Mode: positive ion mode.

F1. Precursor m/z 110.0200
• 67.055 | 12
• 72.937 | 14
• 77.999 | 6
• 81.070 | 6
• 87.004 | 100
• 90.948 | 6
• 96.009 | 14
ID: No confident formula. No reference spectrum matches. RT 353 s.

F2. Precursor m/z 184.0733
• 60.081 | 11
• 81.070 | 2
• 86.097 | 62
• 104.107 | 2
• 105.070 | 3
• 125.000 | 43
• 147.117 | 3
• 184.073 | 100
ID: Precursor loses C3H9N to 125.000, H3PO4 to 86.097. Composition C5H15NO4P+; not identified further. RT 373 s.
Structure candidates for C5H14NO4P [M]+, most likely first: Phosphocholine, C[N+](C)(C)CCOP(=O)([O-])O: 0.48; other: 0.52

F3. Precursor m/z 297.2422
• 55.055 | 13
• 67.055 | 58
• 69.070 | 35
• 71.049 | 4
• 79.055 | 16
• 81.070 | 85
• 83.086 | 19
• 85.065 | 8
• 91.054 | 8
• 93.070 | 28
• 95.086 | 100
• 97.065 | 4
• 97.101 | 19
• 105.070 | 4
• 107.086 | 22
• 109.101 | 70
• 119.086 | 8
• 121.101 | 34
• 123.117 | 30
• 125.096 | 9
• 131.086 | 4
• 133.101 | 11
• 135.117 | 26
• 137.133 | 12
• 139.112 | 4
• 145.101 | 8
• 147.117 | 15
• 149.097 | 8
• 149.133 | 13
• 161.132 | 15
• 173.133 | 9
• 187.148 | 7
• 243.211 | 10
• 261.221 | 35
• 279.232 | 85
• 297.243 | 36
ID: Precursor loses H2O to 279.232, 2 H2O to 261.221. Tentatively the lipid FA 18:1;O2 (C18H34O4, [M+H-H2O]+). RT 373 s.

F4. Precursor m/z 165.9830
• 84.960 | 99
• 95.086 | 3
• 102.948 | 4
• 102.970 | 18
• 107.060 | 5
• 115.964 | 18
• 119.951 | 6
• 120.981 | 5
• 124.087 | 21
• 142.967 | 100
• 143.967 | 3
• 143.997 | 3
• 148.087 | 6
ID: Reads as inorganic or metal-containing ion. RT 351 s.

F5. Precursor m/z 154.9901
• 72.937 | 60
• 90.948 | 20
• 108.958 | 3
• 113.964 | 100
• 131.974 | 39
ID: Reads as inorganic or metal-containing ion. RT 356 s.

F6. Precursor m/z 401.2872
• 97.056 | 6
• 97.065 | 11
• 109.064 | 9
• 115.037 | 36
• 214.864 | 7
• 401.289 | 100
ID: Likely formula C20H42O6 ([M+Na]+, ion C20H42NaO6+). A better scan would help confirm this. RT 366 s.

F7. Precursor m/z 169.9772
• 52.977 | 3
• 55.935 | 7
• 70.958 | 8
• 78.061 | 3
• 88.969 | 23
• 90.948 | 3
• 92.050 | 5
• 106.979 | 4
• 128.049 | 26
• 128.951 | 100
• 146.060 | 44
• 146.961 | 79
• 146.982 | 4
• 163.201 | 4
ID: Reads as inorganic or metal-containing ion. RT 353 s.

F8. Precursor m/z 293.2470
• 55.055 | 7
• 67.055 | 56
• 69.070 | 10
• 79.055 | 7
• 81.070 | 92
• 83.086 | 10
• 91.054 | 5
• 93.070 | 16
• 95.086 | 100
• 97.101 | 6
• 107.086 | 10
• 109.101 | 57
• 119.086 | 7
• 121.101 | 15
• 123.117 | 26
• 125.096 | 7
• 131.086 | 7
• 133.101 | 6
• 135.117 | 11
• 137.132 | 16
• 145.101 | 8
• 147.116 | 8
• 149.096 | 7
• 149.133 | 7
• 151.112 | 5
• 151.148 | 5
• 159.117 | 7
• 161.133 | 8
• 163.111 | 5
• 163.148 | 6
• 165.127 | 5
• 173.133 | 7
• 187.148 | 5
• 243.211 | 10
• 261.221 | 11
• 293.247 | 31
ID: Precursor loses CH4O to 261.221. Tentatively the lipid FA 18:3 methyl ester (C19H32O2, [M+H]+). RT 373 s.

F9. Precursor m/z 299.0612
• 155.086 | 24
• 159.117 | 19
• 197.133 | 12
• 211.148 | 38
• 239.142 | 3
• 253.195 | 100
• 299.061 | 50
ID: No confident formula. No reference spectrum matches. RT 354 s.

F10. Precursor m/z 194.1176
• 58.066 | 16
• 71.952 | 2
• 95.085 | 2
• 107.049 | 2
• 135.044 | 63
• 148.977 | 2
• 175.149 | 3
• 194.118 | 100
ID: Precursor loses C3H9N to 135.044. [M]+ of C11H16NO2; best candidate, uncertain: (4-carboxyphenyl)methyl-trimethylazanium, C[N+](C)(C)Cc1ccc(C(=O)O)cc1. RT 365 s.
Structure candidates for C11H16NO2 [M]+, most likely first: (4-carboxyphenyl)methyl-trimethylazanium, C[N+](C)(C)Cc1ccc(C(=O)O)cc1: 0.57; (3-carboxyphenyl)methyl-trimethylazanium, C[N+](C)(C)Cc1cccc(C(=O)O)c1: 0.06; other: 0.37

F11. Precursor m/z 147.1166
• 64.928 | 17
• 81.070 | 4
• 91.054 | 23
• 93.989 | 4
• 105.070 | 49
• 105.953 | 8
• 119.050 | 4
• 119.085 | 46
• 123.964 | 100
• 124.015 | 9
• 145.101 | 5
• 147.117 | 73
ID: Precursor loses C2H4 to 119.085, C3H6 to 105.070, C4H8 to 91.054. Tentative composition C11H15+. RT 347 s.

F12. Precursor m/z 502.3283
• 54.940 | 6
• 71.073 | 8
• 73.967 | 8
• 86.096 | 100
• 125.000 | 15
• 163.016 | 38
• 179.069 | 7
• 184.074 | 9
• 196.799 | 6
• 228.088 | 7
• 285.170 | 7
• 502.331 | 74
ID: Tentative composition C26H49NO6P+. This ion alone may not settle the call. RT 361 s.

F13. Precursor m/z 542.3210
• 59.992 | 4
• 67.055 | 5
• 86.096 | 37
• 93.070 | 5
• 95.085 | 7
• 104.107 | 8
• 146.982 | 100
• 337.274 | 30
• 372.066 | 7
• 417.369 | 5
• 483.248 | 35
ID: Precursor loses C3H9N to 483.248. Likely formula C26H50NO7P ([M+Na]+, ion C26H50NNaO7P+). Class: Glycerophospholipids. RT 356 s.

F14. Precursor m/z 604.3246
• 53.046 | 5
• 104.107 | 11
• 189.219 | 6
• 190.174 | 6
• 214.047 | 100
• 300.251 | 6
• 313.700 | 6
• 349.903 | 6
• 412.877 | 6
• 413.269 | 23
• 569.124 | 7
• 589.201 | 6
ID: Likely formula C34H47NO7 ([M+Na]+, ion C34H47NNaO7+). A better scan would help confirm this. RT 354 s.
Structure candidates for C34H47NO7 [M+Na]+, most likely first: CC(CCC(=O)O)C1CCC2C3C(O)CC4CC(OC(=O)CC5C(=O)Nc6ccccc65)CCC4(C)C3CC(O)C12C (in silico): 0.10; other: 0.90

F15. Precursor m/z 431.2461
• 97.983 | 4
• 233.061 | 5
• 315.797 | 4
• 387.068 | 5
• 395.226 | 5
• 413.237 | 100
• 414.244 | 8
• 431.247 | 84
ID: Precursor loses H2O to 413.237. Candidate ion formulas, none certain: C22H39O6S+ (73% of fragment height). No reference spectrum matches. RT 344 s.

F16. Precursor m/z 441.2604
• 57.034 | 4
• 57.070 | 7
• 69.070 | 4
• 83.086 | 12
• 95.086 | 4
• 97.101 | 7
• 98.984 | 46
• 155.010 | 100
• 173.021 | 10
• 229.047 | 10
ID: Tentatively the lipid LPG O-14:1 (C20H41O8P, [M+H]+). RT 355 s.

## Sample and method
Species: Mus musculus
MS platform: Q Exactive
Treatment: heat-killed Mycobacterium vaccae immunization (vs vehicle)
Strain: C57BL/6N
Material: feces
Method: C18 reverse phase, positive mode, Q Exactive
Social defeat: SD
Setting: normal light:dark cycle
Time: day 48
Latitude and longitude as deposited: 40.10 N, 107.25 W
Study: ONR Primary - Stool
Keywords: GNPS, stool, sleep, metabolomics
Repository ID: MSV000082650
